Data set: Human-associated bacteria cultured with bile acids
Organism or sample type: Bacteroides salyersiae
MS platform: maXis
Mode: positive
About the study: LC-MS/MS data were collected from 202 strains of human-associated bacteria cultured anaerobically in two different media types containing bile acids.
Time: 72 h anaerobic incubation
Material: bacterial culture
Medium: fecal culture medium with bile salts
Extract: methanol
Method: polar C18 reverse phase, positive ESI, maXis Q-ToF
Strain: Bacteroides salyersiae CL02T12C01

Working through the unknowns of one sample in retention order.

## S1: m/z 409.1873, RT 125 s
137.0788 36
144.0801 67 C10H10N+
145.0882 51
146.0612 314
147.0650 70
165.0626 53
170.0612 43
188.0711 999 C11H10NO2+
189.0736 75
205.0974 168 C11H13N2O2+
208.1057 50
244.1209 105 C14H16N2O2+•
245.1116 73
302.1438 36
353.1729 32
395.1677 33
Call: C22H25N4O4+; most likely C22H24N4O4 as [M+H]+. No structure assigned. Estimated probability 0.88.

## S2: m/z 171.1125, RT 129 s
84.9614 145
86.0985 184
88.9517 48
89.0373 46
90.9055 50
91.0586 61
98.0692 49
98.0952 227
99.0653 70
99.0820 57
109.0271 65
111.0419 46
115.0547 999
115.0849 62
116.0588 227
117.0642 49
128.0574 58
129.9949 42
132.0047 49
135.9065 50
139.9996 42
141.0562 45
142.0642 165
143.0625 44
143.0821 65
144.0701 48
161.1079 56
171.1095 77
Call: Best ion formula, uncertain: C8H15N2O2+. Some main peaks are unassigned, so the spectrum may be mixed.

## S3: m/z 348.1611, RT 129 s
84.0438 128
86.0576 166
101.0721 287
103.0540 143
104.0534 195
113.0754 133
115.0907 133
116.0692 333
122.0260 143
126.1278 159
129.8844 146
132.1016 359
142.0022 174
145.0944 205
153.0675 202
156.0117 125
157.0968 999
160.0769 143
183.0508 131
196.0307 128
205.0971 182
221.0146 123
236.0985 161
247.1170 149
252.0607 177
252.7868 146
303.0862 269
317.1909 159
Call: Best ion formula, uncertain: C14H26N3O5S+. This scan alone may not settle the call.

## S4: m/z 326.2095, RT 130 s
84.0808 69 C5H10N+
86.0965 263 C5H12N+
98.0595 118 C5H8NO+
110.0700 77
116.0701 439 C5H10NO2+
120.0562 31
120.0815 35
121.0820 38
129.1082 35
130.0632 105
131.0647 37
136.0731 34
167.0970 91
167.1580 33
171.0753 36
180.1149 30
183.1486 96 C10H19N2O+
211.1423 60
213.1228 999 C10H17N2O3+
214.1286 94
294.1257 30
297.1184 47
324.0348 30
Call: Tentatively Ile-Pro-Pro, CCC(C)C(N)C(=O)N1CCCC1C(=O)N1CCCC1C(=O)O or a related isomer (C16H27N3O4, [M+H]+). Estimated probability 0.51.
Chance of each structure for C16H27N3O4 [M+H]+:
- 30% Leu-Pro-Pro, CC(C)CC(N)C(=O)N1CCCC1C(=O)N1CCCC1C(=O)O
- 30% Ile-Pro-Pro, CCC(C)C(N)C(=O)N1CCCC1C(=O)N1CCCC1C(=O)O
- 40% none of these

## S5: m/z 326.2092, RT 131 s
84.0803 49 C5H10N+
86.0950 153
98.0579 47
110.0699 59
116.0717 311
120.0797 39
141.1019 32
166.0644 43 C12H8N+
167.0928 54
169.0972 43 C8H13N2O2+
183.1496 79 C10H19N2O+
195.0849 44
213.1248 999 C13H15N3+•
214.1261 131
Call: C16H28N3O4+; most likely C16H27N3O4 as [M+H]+. No structure assigned. This scan alone may not settle the call. Estimated probability 0.76.
Chance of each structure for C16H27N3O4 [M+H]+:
- 31% Ile-Pro-Pro, CCC(C)C(N)C(=O)N1CCCC1C(=O)N1CCCC1C(=O)O
- 26% Leu-Pro-Pro, CC(C)CC(N)C(=O)N1CCCC1C(=O)N1CCCC1C(=O)O
- 43% none of these

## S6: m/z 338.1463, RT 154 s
84.0446 74 C4H6NO+
86.0948 128
94.0394 33
105.0681 36
120.0799 300 C8H10N+
121.0819 40
134.0963 92 C9H12N+
136.0625 999 C5H6N5+
137.0044 32
137.0616 228
142.0606 44 C5H8N3O2+
156.0797 46 C11H10N+
159.0887 61
161.1094 49
162.0921 42 C10H12NO+
166.1253 42
170.0616 43
177.1015 33
179.1143 35
181.0960 73
189.0807 40
203.0901 64
211.1506 33
213.2047 49
229.1534 119
231.0818 60
291.1026 38
323.1260 33
Call: C14H20N5O5+; most likely C14H19N5O5 as [M+H]+. No structure assigned. Likely class: Purine nucleosides. Estimated probability 0.85.
Chance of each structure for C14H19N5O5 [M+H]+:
- 7% CCCC(=O)OC1C(O)C(CO)OC1n1cnc2c(N)ncnc21
- 6% CCCC(=O)OCC1OC(n2cnc3c(N)ncnc32)C(O)C1O
- 3% CC(C)C(=O)OC1C(CO)OC(n2cnc3c(N)ncnc32)C1O
- 3% CCOC(=O)CCC1OC(n2cnc3c(N)ncnc32)C(O)C1O
- 81% none of these

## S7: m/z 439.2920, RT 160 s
86.0971 220 C5H12N+
116.0717 204
120.0790 254
135.0807 50 C9H11O+
140.0353 59
155.1555 63
158.0911 56
166.0909 49
183.1497 999 C10H19N2O+
184.1519 115
189.1037 50
191.0244 49
195.0697 54
197.1284 71 C10H17N2O2+
198.1323 56
211.1443 711 C11H19N2O2+
212.1471 129
215.1080 47
229.1612 87
245.1154 60
296.2332 53 C16H30N3O2+
303.1428 47
324.2288 96 C17H30N3O3+
325.2362 68 C19H33O4+
326.2075 208 C16H28N3O4+
395.1544 43
399.2358 100
439.2982 89
Call: C22H39N4O5+; most likely C22H38N4O5 as [M+H]+. No structure assigned. Estimated probability 0.76.

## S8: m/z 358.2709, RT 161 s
81.0671 35
86.0963 999 C5H12N+
87.0993 87
94.0675 33
105.0335 31
116.0714 77 C5H10NO2+
120.0793 40
124.0385 32
130.0600 81 C4H8N3O2+
132.1073 53
146.0616 85
159.0620 36
170.0567 68 C6H8N3O3+
175.0732 48
181.0621 31
187.1191 31
199.1809 292 C11H23N2O+
210.1562 61
213.1257 62
215.1446 34
239.1465 31
245.1894 122 C17H25O+
249.1511 31
252.0302 34
254.0635 30
259.9938 35
268.1116 31
339.0824 31
Call: Best ion formula, uncertain: C18H36N3O4+. Estimated probability 0.58.
Chance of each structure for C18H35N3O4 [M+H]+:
- 30% Leu-leu-leu, CC(C)CC(N)C(=O)NC(CC(C)C)C(=O)NC(CC(C)C)C(=O)O
- 7% Ile-Ile-Ile, CCC(C)C(N)C(=O)NC(C(=O)NC(C(=O)O)C(C)CC)C(C)CC
- 63% none of these

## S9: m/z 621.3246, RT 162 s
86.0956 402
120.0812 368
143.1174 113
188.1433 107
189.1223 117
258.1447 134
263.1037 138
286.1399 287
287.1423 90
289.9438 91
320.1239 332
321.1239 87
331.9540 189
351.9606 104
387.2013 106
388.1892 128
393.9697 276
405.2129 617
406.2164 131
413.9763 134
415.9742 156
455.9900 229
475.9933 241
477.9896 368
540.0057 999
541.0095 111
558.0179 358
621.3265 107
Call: C29H45N6O9+; most likely C29H44N6O9 as [M+H]+. No structure assigned. Some main peaks are unassigned, so the spectrum may be mixed.

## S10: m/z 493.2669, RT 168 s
86.0978 201
88.0389 97 C3H6NO2+
120.0788 139
132.0833 90
137.0719 55
166.0849 139 C7H10N4O+•
179.1238 57
182.0269 80
183.1079 88 C4H15N4O4+
185.1654 72 C10H21N2O+
201.1237 999 C9H17N2O3+
202.1243 110
208.1405 65
209.0540 58
229.1187 172 C10H17N2O4+
230.1206 112
231.1230 58
240.0108 59
263.1414 74
265.1600 101 C19H21O+
267.1525 83
270.0471 58
287.0438 108
317.1574 88
339.0787 65
404.2149 58
491.2271 97
491.2619 145
Call: Best ion formula, uncertain: C24H37N4O7+. Estimated probability 0.78.
Chance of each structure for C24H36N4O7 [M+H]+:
- 21% Asp-Leu-Phe-Val, CC(C)CC(NC(=O)C(N)CC(=O)O)C(=O)NC(Cc1ccccc1)C(=O)NC(C(=O)O)C(C)C
- 79% none of these

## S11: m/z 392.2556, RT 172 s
86.0959 999 C5H12N+
120.0801 692 C8H10N+
121.0818 93
123.1218 49
131.0690 87
132.0833 54
136.0760 65 C8H10NO+
136.9336 49
138.0461 59
150.0699 58
153.1468 48
160.0688 45
166.1209 45
172.9566 63
175.9778 45
183.9882 50
199.1784 112
202.1130 52
233.1675 85
234.1631 45
258.0409 48
267.1047 43
279.1689 56 C15H23N2O3+
303.0827 46
317.0298 65
346.2102 49 C19H28N3O3+
354.0354 45
359.0384 48
Call: Best ion formula, uncertain: C21H34N3O4+. Estimated probability 0.57.
Chance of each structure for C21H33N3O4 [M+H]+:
- 14% Leu-Phe-Leu, CC(C)CC(N)C(=O)NC(Cc1ccccc1)C(=O)NC(CC(C)C)C(=O)O
- 10% Leu-Leu-Phe, CC(C)CC(N)C(=O)NC(CC(C)C)C(=O)NC(Cc1ccccc1)C(=O)O
- 7% Ile-Phe-Leu, CCC(C)C(N)C(=O)NC(Cc1ccccc1)C(=O)NC(CC(C)C)C(=O)O
- 5% Ile-Phe-Ile, CCC(C)C(N)C(=O)NC(Cc1ccccc1)C(=O)NC(C(=O)O)C(C)CC
- 4% Leu-Phe-Ile, CCC(C)C(NC(=O)C(Cc1ccccc1)NC(=O)C(N)CC(C)C)C(=O)O
- 60% none of these

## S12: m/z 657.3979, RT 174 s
86.0982 40
110.0701 63
116.0694 40
120.0816 35
167.1180 41 C9H15N2O+
169.0811 34
169.1340 47 C9H17N2O+
171.1498 95 C9H19N2O+
183.1549 38
195.1124 61 C10H15N2O2+
197.1290 72 C10H17N2O2+
199.1422 137
200.1515 51 C8H18N5O+
205.1233 33
212.1336 33
246.0424 38
263.1400 604 C14H19N2O3+
264.1410 87
296.1986 39
312.9540 40
360.1913 999 C19H26N3O4+
361.1923 284
436.0424 42
459.2729 38
528.5380 34
544.6856 36
645.9842 41
646.3043 34
Call: Tentatively CC(C)C(N)C(=O)NC(C(=O)NC(C(=O)N1CCCC1C(=O)N1CCCC1C(=O)NC(Cc1ccccc1)C(=O)O)C(C)C)C(C)C or a related isomer (C34H52N6O7, [M+H]+). Likely class: Polypeptides. Estimated probability 0.69.
Chance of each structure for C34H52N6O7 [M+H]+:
- 69% CC(C)C(N)C(=O)NC(C(=O)NC(C(=O)N1CCCC1C(=O)N1CCCC1C(=O)NC(Cc1ccccc1)C(=O)O)C(C)C)C(C)C
- 31% none of these

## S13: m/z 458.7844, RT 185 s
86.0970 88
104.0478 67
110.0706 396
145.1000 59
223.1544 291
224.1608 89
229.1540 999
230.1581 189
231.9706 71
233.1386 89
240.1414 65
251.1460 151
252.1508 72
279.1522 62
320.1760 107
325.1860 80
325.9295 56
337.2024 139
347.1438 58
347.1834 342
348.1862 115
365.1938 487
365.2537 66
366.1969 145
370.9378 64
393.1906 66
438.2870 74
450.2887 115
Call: Low-mass fragments fit 110.0706 C5H8N3+, 86.0970 C5H12N+.

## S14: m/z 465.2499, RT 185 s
86.0971 103 C5H12N+
98.9755 99
110.0685 109
120.0804 999 C8H10N+
121.0833 135
162.0906 115 C10H12NO+
167.1165 129
168.0820 135
188.0728 350
189.0782 310
195.1514 105
201.1260 97
219.0685 97
233.1654 524 C14H21N2O+
234.1680 115
267.1452 103 C12H19N4O3+
272.1754 111 C16H22N3O+
282.0246 95
285.0074 107
318.0740 129
318.1161 91
318.1820 174 C17H24N3O3+
322.3489 109
334.1361 105
338.0882 131
434.9430 101
435.6889 93
440.7974 97
Call: Best ion formula, uncertain: C26H33N4O4+. Estimated probability 0.68.
Chance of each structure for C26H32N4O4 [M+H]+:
- 22% CC(C)CC(NC(=O)C(N)Cc1ccccc1)C(=O)NC(Cc1c[nH]c2ccccc12)C(=O)O
- 14% CC(C)CC(N)C(=O)NC(Cc1ccccc1)C(=O)NC(Cc1c[nH]c2ccccc12)C(=O)O
- 13% CCC(C)C(NC(=O)C(N)Cc1ccccc1)C(=O)NC(Cc1c[nH]c2ccccc12)C(=O)O
- 51% none of these

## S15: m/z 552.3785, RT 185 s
84.0447 81 C4H6NO+
115.0597 101
151.0871 70 C8H11N2O+
156.1033 68
174.1283 86 C12H16N+
183.1486 204 C10H19N2O+
203.0681 86
211.1459 411
212.1412 78
213.1655 91
229.1546 999 C11H21N2O3+
245.0570 85 C12H9N2O4+
297.1840 68 C20H25O2+
310.9734 80
314.1467 71 C12H20N5O5+
324.2218 103
332.0522 71
342.2382 91 C17H32N3O4+
368.1059 80
406.0503 88
417.4850 96
421.1224 70
432.3326 75
432.8120 73
439.2971 108 C27H39N2O3+
448.6519 109
502.0855 89
517.1997 71
Call: Best ion formula, uncertain: C28H50N5O6+. Estimated probability 0.56.
Chance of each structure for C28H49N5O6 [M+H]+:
- 11% CCC(C)C(N)C(=O)N1CCCC1C(=O)NC(C(=O)N1CCCC1C(=O)NC(C(=O)O)C(C)CC)C(C)CC (in silico)
- 89% none of these

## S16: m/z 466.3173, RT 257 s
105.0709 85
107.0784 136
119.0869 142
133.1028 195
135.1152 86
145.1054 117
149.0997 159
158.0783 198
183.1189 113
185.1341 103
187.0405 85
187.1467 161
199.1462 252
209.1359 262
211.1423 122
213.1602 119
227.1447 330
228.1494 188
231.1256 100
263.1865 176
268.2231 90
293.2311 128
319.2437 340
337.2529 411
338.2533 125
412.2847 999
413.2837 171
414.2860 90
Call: Ion formula C26H44NO6+; adduct and structure open.

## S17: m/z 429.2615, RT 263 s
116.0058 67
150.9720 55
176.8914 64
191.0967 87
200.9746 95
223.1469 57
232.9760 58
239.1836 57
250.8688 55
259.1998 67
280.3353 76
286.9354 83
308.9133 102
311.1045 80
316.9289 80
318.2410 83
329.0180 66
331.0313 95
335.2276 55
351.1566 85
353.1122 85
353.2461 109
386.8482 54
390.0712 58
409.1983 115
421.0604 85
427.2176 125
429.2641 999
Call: Ion formula C24H38NaO5+; adduct and structure open. This scan alone may not settle the call.

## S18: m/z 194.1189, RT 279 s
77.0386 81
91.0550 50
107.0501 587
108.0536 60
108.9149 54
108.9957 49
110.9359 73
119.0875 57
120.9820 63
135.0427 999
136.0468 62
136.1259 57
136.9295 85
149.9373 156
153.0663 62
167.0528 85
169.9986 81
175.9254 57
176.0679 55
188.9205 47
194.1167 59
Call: Ion formula C11H16NO2+; adduct and structure open. This scan alone may not settle the call.

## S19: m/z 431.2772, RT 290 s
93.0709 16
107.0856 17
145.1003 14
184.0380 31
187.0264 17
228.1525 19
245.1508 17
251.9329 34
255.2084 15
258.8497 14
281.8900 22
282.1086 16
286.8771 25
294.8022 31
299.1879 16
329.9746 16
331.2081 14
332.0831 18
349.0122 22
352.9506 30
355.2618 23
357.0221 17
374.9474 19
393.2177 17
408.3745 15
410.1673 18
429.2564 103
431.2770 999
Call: Ion formula C24H40NaO5+; adduct and structure open. This scan alone may not settle the call.
